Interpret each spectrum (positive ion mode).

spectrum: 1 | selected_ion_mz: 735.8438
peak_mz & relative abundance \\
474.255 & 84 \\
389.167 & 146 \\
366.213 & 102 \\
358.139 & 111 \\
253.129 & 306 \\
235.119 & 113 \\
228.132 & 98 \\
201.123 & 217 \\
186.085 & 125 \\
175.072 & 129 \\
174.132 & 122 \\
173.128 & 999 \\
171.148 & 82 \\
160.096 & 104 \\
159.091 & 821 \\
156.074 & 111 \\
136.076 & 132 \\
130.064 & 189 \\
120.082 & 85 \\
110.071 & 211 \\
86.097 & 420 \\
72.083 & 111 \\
Small ions: 173.128 C8H17N2O2+, 159.091 C10H11N2+, 136.076 C8H10NO+, 110.071 C5H8N3+. Commonly read as 159.091 (tryptophan immonium), 110.071 (histidine immonium), though other structures fit. No confident formula. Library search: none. Retention 245 s.

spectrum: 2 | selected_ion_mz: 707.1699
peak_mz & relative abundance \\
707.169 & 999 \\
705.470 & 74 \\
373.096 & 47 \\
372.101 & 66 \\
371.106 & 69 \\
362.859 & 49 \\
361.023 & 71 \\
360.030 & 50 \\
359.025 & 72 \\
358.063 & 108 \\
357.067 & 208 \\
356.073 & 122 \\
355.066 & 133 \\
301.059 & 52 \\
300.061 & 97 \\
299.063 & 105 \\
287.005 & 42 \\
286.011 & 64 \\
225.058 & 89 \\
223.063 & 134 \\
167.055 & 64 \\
Likely siloxane background ion. A better scan would help confirm this. Retention 584 s.

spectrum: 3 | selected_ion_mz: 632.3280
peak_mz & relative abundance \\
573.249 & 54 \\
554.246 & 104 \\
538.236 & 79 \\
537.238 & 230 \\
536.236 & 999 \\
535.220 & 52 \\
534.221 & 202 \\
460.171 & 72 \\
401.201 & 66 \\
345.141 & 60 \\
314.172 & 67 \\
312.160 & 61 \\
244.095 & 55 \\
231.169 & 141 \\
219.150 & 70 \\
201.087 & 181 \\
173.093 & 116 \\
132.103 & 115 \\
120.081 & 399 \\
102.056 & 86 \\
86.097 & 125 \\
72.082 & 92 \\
Small ions: 173.093 C7H13N2O3+, 86.097 C5H12N+. No confident formula. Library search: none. Retention 272 s.

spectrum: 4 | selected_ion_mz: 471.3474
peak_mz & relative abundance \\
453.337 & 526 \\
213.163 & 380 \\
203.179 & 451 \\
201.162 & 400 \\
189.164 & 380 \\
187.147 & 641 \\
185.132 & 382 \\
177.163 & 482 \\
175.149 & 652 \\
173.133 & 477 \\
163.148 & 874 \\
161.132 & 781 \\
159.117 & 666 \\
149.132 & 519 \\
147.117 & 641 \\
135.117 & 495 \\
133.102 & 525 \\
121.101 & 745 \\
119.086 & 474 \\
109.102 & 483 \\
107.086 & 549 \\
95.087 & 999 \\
Ion C30H47O4+, likely [M+H]+ of C30H46O4; structure open. Retention 352 s.
Peak assignments: 107.086 C8H11+; 119.086 C9H11+; 121.101 C9H13+; 135.117 C10H15+; 147.117 C11H15+; 149.132 C11H17+; 159.117 C12H15+; 161.132 C12H17+; 163.148 C12H19+; 173.133 C13H17+; 175.149 C13H19+; 177.163 C13H21+; 185.132 C14H17+; 189.164 C14H21+; 203.179 C15H23+; 213.163 C16H21+; 453.337 C30H45O3+ loss of H2O

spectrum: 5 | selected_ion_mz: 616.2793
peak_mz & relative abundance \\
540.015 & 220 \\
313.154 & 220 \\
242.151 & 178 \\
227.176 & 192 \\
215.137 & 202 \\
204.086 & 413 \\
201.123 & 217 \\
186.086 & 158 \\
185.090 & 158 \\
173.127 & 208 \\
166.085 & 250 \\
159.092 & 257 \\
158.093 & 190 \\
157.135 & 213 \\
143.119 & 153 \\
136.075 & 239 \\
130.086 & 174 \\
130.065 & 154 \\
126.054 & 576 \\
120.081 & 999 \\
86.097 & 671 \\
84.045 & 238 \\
Small ions: 159.092 C10H11N2+, 158.093 C6H12N3O2+, 130.065 C9H8N+. Commonly read as 159.092 (tryptophan immonium), 130.065 (indole methylene), though other structures fit. No confident formula. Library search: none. Retention 253 s.

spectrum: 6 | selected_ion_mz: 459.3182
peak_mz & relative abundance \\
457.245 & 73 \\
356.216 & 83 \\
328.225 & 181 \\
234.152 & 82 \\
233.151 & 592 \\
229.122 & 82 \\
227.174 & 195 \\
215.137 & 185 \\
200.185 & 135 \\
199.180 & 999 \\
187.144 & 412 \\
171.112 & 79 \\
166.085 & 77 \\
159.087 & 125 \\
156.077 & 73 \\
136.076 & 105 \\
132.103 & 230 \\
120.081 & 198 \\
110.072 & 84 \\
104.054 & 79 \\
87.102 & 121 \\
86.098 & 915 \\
Ion C22H43N4O6+, likely [M+H]+ of C22H42N4O6; structure open. Retention 238 s.

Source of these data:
Species: Mus musculus
Instrument: maXis
Preparation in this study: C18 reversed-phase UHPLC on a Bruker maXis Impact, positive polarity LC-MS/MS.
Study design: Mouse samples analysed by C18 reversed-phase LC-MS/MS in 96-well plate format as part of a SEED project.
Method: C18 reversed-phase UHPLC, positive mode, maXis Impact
Title: SEED - select analysis files
Accession: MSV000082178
